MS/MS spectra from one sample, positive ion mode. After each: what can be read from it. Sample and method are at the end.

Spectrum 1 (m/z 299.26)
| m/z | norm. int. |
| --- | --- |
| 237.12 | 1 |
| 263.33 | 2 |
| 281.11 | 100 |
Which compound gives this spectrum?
Tentative composition C18H35O3+. Possibly formed in the source. Retention time: 97.1 min. Collision energy 35.

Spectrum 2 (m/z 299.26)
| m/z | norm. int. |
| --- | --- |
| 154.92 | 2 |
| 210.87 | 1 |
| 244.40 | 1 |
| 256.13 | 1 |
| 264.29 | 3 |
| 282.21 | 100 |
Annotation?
Tentative composition C18H35O3+. The call may need more than this one scan. Retention time: 97.4 min. Collision energy 35.

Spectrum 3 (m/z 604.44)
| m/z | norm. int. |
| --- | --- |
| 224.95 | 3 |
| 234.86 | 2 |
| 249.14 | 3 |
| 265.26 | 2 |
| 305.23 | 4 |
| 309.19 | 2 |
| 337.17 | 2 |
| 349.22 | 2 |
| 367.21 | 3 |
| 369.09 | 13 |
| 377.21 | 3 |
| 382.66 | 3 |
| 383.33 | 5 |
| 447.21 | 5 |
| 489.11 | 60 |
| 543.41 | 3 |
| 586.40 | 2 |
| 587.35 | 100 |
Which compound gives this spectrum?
Tentative composition C32H62NO9+. The call may need more than this one scan. The spectrum may be mixed. Retention time: 97.8 min. Collision energy 35.

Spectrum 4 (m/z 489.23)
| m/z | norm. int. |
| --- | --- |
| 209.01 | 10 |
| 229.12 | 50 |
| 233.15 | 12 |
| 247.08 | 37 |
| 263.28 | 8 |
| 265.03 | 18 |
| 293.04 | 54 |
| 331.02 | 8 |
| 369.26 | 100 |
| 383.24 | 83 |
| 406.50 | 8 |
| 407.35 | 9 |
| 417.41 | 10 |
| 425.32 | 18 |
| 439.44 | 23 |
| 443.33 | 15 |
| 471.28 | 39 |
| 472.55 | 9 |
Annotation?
Tentative composition C30H33O6+. The call may need more than this one scan. Retention time: 97.9 min. Collision energy 35.

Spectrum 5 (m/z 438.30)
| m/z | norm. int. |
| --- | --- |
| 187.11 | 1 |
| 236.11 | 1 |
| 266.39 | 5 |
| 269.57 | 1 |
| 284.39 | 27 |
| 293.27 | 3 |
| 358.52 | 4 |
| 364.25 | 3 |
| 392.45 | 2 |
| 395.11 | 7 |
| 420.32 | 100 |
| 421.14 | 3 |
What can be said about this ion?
Tentative composition C21H45NO6P+. The call may need more than this one scan. Retention time: 98.1 min. Collision energy 35.

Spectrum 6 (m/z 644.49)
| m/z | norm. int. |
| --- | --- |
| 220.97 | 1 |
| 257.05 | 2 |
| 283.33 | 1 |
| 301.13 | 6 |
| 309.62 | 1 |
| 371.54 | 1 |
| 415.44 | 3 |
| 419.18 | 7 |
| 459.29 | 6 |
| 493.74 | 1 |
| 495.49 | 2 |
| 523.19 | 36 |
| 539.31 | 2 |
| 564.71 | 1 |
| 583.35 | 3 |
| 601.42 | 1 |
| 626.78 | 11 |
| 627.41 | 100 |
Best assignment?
Tentative composition C32H70NO11+. The call may need more than this one scan. Retention time: 98.3 min. Collision energy 35.

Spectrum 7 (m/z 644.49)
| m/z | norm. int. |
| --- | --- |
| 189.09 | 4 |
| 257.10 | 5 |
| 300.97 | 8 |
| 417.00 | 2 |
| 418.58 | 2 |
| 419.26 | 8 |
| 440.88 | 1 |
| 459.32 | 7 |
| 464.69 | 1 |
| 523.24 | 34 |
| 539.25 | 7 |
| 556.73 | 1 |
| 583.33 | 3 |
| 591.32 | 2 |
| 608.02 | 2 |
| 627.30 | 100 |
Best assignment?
Tentative composition C32H70NO11+. The call may need more than this one scan. Retention time: 98.4 min. Collision energy 35.

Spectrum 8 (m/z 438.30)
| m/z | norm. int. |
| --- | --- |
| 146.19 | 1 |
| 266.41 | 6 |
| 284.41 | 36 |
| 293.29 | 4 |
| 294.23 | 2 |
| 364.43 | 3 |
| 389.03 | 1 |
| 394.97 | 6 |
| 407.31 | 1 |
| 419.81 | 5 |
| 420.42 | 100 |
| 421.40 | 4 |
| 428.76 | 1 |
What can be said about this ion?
Tentative composition C21H45NO6P+. The call may need more than this one scan. Retention time: 98.5 min. Collision energy 35.

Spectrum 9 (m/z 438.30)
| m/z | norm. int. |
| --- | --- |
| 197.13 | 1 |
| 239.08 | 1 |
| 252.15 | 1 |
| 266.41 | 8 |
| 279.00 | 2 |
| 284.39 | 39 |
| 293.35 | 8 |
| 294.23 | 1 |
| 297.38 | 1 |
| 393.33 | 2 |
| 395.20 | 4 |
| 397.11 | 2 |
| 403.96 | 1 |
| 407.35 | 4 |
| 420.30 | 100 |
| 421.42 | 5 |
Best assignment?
Tentative composition C21H45NO6P+. The call may need more than this one scan. Retention time: 98.6 min. Collision energy 35.

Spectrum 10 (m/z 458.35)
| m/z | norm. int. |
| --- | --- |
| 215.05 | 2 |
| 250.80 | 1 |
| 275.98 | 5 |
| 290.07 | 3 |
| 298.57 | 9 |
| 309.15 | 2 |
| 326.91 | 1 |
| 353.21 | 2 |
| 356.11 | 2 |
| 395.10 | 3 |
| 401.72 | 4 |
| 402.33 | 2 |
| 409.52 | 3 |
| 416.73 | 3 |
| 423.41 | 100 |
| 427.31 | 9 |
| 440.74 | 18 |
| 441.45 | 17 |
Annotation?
Tentative composition C25H48NO6+. The call may need more than this one scan. Retention time: 98.6 min. Collision energy 35.

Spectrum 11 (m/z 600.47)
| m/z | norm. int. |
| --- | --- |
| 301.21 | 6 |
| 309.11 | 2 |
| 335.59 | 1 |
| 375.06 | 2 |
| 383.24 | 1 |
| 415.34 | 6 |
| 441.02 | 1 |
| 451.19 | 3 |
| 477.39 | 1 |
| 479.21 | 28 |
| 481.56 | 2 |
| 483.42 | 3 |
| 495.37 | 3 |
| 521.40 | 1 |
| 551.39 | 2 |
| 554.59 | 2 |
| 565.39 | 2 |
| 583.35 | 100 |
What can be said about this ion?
Tentative composition C30H66NO10+. The call may need more than this one scan. Retention time: 98.7 min. Collision energy 35.

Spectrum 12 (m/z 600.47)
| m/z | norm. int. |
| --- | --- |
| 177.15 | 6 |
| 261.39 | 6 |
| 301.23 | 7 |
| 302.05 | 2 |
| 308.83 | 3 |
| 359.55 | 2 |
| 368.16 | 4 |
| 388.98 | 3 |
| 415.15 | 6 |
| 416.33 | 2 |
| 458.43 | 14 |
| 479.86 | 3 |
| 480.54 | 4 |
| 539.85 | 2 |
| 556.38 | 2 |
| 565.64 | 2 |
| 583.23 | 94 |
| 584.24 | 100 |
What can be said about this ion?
Tentative composition C30H66NO10+. The call may need more than this one scan. Retention time: 98.8 min. Collision energy 35.

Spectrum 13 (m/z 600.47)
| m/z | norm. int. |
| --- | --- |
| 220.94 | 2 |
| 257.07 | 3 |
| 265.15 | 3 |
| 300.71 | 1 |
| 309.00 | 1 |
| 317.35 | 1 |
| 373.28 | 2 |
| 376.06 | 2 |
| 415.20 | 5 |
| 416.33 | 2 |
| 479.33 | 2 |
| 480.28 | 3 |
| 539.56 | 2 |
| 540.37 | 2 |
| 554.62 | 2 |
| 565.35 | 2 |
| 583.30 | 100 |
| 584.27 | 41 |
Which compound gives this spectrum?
Tentative composition C30H66NO10+. The call may need more than this one scan. Retention time: 98.8 min. Collision energy 35.

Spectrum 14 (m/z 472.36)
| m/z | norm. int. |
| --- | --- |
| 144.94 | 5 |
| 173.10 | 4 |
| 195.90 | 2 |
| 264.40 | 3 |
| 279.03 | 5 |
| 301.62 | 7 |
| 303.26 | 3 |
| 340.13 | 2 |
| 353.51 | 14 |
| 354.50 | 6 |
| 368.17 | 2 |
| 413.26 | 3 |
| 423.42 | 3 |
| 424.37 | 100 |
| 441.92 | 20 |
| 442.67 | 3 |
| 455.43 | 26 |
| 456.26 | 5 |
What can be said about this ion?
Tentative composition C26H50NO6+. The call may need more than this one scan. Retention time: 98.9 min. Collision energy 35.

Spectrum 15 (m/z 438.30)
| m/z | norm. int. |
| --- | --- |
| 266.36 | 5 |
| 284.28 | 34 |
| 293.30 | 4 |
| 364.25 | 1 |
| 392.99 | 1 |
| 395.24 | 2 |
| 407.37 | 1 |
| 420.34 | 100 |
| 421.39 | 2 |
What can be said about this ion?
Tentative composition C21H45NO6P+. The call may need more than this one scan. Retention time: 99.0 min. Collision energy 35.

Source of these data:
Listed for the study as a whole: food metagenome, blank sample
Instrument: LTQ-FT (Thermo Fisher Scientific)
Sample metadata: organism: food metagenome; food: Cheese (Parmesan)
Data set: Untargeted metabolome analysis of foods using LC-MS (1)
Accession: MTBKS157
